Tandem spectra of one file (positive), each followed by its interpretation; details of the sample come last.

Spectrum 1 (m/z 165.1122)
59.0496   100 [C3H7O+ loss of C4H10O3], 60.0529   3, 84.9598   27, 89.0597   21 [C4H9O2+ loss of C3H8O2], 102.9703   4, 103.0754   43 [C5H11O2+ from *CCOCCOC], 108.0444   7, 120.0809   7, 123.0442   4, 148.1122   12
Annotation?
Likely Triethylene glycol monomethyl ether, COCCOCCOCCO (C7H16O4, [M+H]+). Class: Organooxygen compounds. Confidence 0.70. RT = 43 s.
Chance of each structure for C7H16O4 [M+H]+: Triethylene glycol monomethyl ether, COCCOCCOCCO (0.70) | 1-[1-(1-methoxyethoxy)ethoxy]ethanol, COC(C)OC(C)OC(C)O (0.04) | other (0.26)

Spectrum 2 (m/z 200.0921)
86.0601   10 [C4H8NO+ loss of C5H6O3], 99.0441   12 [C5H7O2+ loss of C4H7NO2], 109.0648   8 [C7H9O+ loss of C2H5NO3], 112.0757   10 [C6H10NO+ loss of C3H4O3], 126.0916   15 [C7H12NO+ loss of C2H2O3], 128.9510   20, 131.9745   23, 137.0599   13 [C8H9O2+ loss of CH5NO2], 146.9614   9, 154.0864   100 [C8H12NO2+ loss of CH2O2], 155.0705   25 [C8H11O3+ loss of CH3NO], 155.0816   11, 155.0895   9, 165.0910   13, 182.0815   17 [C9H12NO3+ loss of H2O], 183.0655   10 [C9H11O4+ loss of NH3], 183.1016   12, 200.0920   20 [C9H14NO4+ precursor]
Best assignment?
Composition C9H14NO4+; not identified further. A better scan would help confirm this. Confidence 0.92. RT = 43 s

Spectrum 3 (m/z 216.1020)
84.0445   5 [C4H6NO+ loss of C9H8O], 93.0699   4 [C7H9+ loss of C6H5NO2], 96.0444   26 [C5H6NO+ loss of C8H8O], 102.0550   4, 121.0649   100 [C8H9O+ loss of C5H5NO], 122.0683   10, 125.0235   16, 130.0501   13, 138.0917   10, 148.0606   8, 152.1072   4, 198.0766   3, 198.1129   20, 216.1020   27 [C13H14NO2+ precursor]
Annotation?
Best ion formula, uncertain: C13H14NO2+. Confidence 0.62. RT = 44 s

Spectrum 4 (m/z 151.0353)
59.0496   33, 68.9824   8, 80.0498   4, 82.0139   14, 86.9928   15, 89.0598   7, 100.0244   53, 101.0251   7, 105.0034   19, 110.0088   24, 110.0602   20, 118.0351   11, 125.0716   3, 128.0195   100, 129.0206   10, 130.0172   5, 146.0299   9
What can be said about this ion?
Probably not a sample metabolite as such: magnesium adduct ion, MgC5H7N2O2+. A better scan would help confirm this. Confidence 0.77. RT = 45 s

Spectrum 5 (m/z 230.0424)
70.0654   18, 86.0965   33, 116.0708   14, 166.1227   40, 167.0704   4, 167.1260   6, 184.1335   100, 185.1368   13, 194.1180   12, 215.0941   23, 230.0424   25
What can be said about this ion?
Best ion formula, uncertain: C10H9NNaO4+. This ion alone may not settle the call. RT = 45 s

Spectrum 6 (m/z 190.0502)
128.0497   3, 132.0479   3, 137.0601   4, 144.0447   3, 146.0603   52 [C9H8NO+ loss of CO2], 147.0635   6, 162.0550   100 [C9H8NO2+ loss of CO], 163.0583   13
Which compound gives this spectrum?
[M+H]+ of C10H7NO3; a weak lead is Kynurenic acid, O=C(O)c1cc(=O)c2ccccc2[nH]1 or something close to it. Confidence 0.54. RT = 45 s.
Chance of each structure for C10H7NO3 [M+H]+: Kynurenic acid, O=C(O)c1cc(=O)c2ccccc2[nH]1 (0.50) | other (0.50)

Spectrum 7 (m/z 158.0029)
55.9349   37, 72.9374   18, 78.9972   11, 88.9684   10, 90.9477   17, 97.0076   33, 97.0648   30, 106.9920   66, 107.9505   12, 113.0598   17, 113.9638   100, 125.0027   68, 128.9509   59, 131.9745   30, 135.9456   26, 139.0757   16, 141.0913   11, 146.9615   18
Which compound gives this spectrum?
Probably not a sample metabolite as such: iron adduct ion, FeC5H10O2+. Confidence 0.97. RT = 46 s

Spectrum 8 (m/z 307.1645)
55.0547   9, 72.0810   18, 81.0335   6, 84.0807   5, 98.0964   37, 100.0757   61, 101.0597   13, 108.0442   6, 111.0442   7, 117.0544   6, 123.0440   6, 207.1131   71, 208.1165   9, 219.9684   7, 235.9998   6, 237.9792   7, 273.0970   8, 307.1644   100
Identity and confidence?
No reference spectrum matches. Ranked ion formulas (unconfirmed): C16H23N2O4+, score 0.19. By mass alone: 117.0544 C5H9O3+, 111.0442 C6H7O2+, 101.0597 C5H9O2+, 100.0757 C5H10NO+, 98.0964 C6H12N+, 84.0807 C5H10N+, 81.0335 C5H5O+, 72.0810 C4H10N+, 55.0547 C4H7+. RT = 46 s

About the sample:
Species: Homo sapiens
Mass spectrometer: Q Exactive
Study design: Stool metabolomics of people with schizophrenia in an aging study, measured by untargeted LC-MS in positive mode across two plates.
Material: stool
Clinical group: schizophrenia
Method: positive mode, Q Exactive
Title: Schizophrenia and aging study
Keywords: Metabolomics, Stool, LC/MS
Repository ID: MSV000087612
